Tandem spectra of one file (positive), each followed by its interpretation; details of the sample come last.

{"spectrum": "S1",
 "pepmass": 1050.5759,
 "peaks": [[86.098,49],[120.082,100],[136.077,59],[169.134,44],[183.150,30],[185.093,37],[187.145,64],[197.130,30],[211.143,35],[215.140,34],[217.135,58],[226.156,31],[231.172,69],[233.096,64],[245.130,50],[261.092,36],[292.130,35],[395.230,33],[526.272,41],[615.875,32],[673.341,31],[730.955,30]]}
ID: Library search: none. Formula: undetermined. By mass alone: 136.077 C8H10NO+. Commonly read as 136.077 (tyrosine immonium), though other structures fit. It comes off at 5.5 min.

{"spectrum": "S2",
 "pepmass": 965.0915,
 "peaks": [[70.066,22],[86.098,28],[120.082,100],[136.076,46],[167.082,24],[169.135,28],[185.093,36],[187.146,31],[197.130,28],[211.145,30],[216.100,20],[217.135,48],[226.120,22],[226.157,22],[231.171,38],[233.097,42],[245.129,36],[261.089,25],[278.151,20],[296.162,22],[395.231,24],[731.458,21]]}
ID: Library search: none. Formula: undetermined. It comes off at 5.5 min.

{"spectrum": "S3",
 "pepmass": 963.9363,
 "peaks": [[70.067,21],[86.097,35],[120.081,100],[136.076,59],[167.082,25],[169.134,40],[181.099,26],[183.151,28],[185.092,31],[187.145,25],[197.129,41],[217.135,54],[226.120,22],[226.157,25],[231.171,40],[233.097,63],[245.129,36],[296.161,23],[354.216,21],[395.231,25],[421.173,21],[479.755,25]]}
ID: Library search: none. Formula: undetermined. By mass alone: 169.134 C9H17N2O+, 136.076 C8H10NO+, 86.097 C5H12N+. Commonly read as 136.076 (tyrosine immonium), 86.097 (leucine or isoleucine immonium), though other structures fit. It comes off at 5.5 min.

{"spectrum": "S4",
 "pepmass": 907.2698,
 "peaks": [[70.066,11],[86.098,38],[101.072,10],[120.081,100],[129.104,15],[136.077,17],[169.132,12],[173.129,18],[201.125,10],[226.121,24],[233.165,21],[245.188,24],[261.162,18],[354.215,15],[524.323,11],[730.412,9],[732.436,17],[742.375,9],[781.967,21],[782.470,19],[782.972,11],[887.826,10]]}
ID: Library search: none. Formula: undetermined. By mass alone: 136.077 C8H10NO+. Commonly read as 136.077 (tyrosine immonium), though other structures fit. It comes off at 5.5 min.

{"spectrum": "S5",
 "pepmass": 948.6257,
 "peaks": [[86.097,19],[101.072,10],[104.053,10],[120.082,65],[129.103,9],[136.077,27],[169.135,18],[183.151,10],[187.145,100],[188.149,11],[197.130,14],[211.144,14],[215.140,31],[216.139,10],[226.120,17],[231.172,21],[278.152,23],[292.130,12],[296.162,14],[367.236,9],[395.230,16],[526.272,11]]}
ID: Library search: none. Formula: undetermined. By mass alone: 169.135 C9H17N2O+, 136.077 C8H10NO+, 101.072 C4H9N2O+, 86.097 C5H12N+. Commonly read as 136.077 (tyrosine immonium), 86.097 (leucine or isoleucine immonium), though other structures fit. It comes off at 5.4 min.

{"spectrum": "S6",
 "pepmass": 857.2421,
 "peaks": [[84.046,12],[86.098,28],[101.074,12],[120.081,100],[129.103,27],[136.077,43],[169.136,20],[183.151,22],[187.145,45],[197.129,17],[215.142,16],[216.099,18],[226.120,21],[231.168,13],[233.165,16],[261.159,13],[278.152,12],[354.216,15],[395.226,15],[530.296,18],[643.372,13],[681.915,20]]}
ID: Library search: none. Formula: undetermined. It comes off at 5.4 min.

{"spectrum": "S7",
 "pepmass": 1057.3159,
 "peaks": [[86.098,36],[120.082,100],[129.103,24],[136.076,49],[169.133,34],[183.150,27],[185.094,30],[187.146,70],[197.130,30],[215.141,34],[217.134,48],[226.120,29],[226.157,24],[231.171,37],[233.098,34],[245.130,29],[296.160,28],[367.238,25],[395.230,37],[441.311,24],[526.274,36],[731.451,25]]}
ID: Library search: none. Formula: undetermined. It comes off at 5.4 min.

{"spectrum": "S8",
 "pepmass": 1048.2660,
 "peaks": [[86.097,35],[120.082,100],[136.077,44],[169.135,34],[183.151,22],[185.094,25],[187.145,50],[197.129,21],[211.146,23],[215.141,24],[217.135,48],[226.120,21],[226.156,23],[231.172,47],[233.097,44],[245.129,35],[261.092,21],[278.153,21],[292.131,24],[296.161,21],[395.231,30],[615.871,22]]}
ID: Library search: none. Formula: undetermined. By mass alone: 169.135 C9H17N2O+, 86.097 C5H12N+. Commonly read as 86.097 (leucine or isoleucine immonium), though other structures fit. It comes off at 5.5 min.

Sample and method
Source given for the study: food metagenome
Mass spectrometer: maXis
Food source: complex
Method: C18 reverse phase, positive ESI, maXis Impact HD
Extract: ethanol-water (19:1)
Material: squaqquerello cheese
Dataset: GFOP - Food - Italy - Italy plate2
